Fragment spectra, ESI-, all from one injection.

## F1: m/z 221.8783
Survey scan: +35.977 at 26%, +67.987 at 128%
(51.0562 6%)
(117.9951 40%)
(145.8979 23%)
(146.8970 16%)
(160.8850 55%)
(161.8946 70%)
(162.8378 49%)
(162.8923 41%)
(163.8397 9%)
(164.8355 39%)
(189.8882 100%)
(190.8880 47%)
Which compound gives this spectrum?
Reads as inorganic or metal-containing ion. Observed at 1875 s. Energy setting: 21.5.

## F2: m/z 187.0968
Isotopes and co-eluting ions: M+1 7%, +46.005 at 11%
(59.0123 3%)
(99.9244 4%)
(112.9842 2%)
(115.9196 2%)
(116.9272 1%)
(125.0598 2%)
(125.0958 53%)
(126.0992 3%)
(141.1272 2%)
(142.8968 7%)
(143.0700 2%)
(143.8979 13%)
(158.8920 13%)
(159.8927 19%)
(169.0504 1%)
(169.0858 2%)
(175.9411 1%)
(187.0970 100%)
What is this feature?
Reads as inorganic or metal-containing ion. A better scan would help confirm this. Observed at 1874 s. Energy setting: 21.5.

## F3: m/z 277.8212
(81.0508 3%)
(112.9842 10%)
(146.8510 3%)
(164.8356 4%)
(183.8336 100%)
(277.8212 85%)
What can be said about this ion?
Reads as inorganic or metal-containing ion. A better scan would help confirm this. Observed at 1869 s. Energy setting: 21.5.

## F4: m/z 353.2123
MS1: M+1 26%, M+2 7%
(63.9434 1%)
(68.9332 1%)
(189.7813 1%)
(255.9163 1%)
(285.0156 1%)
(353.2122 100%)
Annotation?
Ion formula probably C23H29O3-. A better scan would help confirm this. Observed at 1865 s. Energy setting: 21.5.

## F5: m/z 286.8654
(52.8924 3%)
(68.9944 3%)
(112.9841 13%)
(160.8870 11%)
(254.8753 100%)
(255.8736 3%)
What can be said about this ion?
Reads as inorganic or metal-containing ion. A better scan would help confirm this. Observed at 1875 s. Energy setting: 21.5.

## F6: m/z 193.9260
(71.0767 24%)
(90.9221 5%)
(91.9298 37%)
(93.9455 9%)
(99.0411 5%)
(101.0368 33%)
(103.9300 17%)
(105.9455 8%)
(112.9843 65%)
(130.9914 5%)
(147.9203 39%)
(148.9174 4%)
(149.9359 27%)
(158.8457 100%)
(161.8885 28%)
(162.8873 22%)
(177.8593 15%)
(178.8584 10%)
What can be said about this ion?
Reads as inorganic or metal-containing ion. The spectrum may be mixed. Observed at 1866 s. Energy setting: 21.5.

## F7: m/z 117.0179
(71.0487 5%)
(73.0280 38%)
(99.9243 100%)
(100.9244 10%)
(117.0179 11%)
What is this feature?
Reads as inorganic or metal-containing ion. The spectrum may be mixed. Observed at 1872 s. Energy setting: 21.5.

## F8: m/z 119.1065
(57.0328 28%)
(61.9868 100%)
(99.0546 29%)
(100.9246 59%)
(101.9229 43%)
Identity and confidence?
Reads as inorganic or metal-containing ion. A better scan would help confirm this. The spectrum may be mixed. Observed at 1867 s. Energy setting: 21.5.

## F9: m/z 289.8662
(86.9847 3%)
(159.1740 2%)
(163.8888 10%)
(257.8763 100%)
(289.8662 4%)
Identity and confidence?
Reads as inorganic or metal-containing ion. Observed at 1870 s. Energy setting: 21.5.

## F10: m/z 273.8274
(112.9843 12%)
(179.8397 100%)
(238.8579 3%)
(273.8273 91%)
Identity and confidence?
Reads as inorganic or metal-containing ion. A better scan would help confirm this. Observed at 1876 s. Energy setting: 21.5.

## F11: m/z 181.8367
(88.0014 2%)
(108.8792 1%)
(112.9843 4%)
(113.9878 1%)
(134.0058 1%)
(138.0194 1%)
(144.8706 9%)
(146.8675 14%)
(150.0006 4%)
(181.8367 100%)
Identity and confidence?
Reads as inorganic or metal-containing ion. Observed at 1873 s. Energy setting: 21.5.

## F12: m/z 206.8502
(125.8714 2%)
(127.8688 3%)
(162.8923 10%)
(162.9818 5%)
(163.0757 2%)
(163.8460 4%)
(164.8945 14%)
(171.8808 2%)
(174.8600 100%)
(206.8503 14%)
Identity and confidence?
Reads as inorganic or metal-containing ion. The spectrum may be mixed. Observed at 1867 s. Energy setting: 21.5.

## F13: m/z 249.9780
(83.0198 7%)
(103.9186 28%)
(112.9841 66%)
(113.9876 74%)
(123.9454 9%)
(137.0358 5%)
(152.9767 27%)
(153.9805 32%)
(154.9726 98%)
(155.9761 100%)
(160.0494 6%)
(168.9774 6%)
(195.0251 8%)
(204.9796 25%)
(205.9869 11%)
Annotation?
Reads as inorganic or metal-containing ion. The spectrum may be mixed. Observed at 1872 s. Energy setting: 21.5.

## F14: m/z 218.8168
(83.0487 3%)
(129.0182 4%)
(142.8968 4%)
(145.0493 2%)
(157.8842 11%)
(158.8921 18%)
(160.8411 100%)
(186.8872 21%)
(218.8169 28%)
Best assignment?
Reads as inorganic or metal-containing ion. Observed at 1873 s. Energy setting: 21.5.

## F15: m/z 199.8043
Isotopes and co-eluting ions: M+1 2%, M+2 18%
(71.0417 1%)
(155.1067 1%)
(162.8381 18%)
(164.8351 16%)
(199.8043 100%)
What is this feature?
Reads as inorganic or metal-containing ion. A better scan would help confirm this. Observed at 1871 s. Energy setting: 21.5.

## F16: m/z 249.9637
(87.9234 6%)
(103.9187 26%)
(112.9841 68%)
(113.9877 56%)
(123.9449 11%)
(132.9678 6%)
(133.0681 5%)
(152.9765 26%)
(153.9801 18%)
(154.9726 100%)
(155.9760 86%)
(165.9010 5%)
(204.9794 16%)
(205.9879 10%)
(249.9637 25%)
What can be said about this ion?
Reads as inorganic or metal-containing ion. The spectrum may be mixed. Observed at 1872 s. Energy setting: 21.5.

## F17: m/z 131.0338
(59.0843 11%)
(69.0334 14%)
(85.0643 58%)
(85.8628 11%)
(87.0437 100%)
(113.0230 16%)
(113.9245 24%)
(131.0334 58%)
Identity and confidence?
Mass differences fit CO2 to 87.0437. Formula: undetermined. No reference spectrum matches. The spectrum may be mixed. Observed at 1869 s. Energy setting: 21.5.

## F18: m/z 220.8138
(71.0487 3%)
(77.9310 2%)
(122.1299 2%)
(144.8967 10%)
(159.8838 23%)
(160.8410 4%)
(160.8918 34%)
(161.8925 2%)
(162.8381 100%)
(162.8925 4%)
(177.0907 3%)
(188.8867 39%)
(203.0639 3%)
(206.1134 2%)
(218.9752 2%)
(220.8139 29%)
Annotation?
Reads as inorganic or metal-containing ion. The spectrum may be mixed. Observed at 1873 s. Energy setting: 21.5.

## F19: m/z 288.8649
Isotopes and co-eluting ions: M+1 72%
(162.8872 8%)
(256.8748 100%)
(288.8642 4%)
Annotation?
Reads as inorganic or metal-containing ion. A better scan would help confirm this. Observed at 1870 s. Energy setting: 21.5.

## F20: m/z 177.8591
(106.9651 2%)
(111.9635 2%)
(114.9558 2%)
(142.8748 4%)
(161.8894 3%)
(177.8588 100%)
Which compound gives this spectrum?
Reads as inorganic or metal-containing ion. Observed at 1871 s. Energy setting: 21.5.

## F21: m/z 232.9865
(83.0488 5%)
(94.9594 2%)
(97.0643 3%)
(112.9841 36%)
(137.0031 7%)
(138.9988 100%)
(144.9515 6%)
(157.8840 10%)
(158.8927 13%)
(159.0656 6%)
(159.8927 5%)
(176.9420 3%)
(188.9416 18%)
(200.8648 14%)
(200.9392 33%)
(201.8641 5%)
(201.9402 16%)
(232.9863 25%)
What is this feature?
Reads as inorganic or metal-containing ion. The spectrum may be mixed. Observed at 1875 s. Energy setting: 21.5.

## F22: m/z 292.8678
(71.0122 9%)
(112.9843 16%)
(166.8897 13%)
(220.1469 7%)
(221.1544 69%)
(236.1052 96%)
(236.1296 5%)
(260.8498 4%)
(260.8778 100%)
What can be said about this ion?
Reads as inorganic or metal-containing ion. A better scan would help confirm this. The spectrum may be mixed. Observed at 1872 s. Energy setting: 21.5.

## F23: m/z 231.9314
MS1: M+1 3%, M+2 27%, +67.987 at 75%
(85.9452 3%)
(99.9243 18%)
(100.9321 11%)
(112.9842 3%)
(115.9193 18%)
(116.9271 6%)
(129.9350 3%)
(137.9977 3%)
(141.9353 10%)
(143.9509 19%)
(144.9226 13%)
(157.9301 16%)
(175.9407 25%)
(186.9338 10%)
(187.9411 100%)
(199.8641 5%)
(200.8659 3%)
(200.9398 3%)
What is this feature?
Reads as inorganic or metal-containing ion. Observed at 1876 s. Energy setting: 21.5.

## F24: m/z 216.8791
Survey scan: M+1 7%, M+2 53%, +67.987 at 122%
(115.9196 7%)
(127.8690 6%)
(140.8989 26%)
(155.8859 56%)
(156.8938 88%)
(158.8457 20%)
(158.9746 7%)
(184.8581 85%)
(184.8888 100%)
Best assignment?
Reads as inorganic or metal-containing ion. Observed at 1875 s. Energy setting: 21.5.

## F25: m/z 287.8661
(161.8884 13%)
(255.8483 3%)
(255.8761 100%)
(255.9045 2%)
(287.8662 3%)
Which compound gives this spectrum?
Reads as inorganic or metal-containing ion. A better scan would help confirm this. Observed at 1870 s. Energy setting: 21.5.

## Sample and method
Source: Solanum lycopersicum
Mass spectrometer: Thermo Q Exactive Plus Orbitrap
Run details: material: roots; treatment: hypoxia (48 h waterlogging); method: C30 reversed phase, negative mode; extract: isopropanol/chloroform/methanol lipid extraction; strain: Moneymaker; chromatography: Reversed phase; Thermo Accucore C30 (150 x 2.1mm,2.6um)
Project: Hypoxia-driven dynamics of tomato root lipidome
